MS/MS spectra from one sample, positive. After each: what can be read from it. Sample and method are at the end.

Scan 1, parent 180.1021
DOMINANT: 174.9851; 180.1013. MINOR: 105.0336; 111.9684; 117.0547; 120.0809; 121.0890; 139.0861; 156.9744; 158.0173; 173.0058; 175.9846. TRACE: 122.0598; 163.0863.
Fragments with one fitting formula: 120.0809 C8H10N+. Formula: undetermined. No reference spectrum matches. Retention 0.9 min.

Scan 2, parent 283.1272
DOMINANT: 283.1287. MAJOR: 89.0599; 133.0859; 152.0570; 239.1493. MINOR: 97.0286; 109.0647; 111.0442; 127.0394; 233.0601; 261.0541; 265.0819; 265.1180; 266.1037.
Fragments with one fitting formula: 89.0599 C4H9O2+. Formula: undetermined. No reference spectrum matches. Retention 0.9 min.

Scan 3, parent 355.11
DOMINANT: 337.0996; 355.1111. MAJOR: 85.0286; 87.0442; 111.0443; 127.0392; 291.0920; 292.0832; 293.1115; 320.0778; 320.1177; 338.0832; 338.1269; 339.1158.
Fragments with one fitting formula: 87.0442 C4H7O2+, 85.0286 C4H5O2+. Formula: undetermined. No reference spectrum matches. Retention 1.0 min.

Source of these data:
Source given for the study: environmental samples
Instrument: Q Exactive
Preparation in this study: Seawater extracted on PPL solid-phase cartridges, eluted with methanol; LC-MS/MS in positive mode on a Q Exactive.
Method: positive mode
Extract: PPL solid-phase extraction
Material: seawater dissolved organic matter
Dataset: Marine DOM Hawaii K-Bay Survey
Keywords: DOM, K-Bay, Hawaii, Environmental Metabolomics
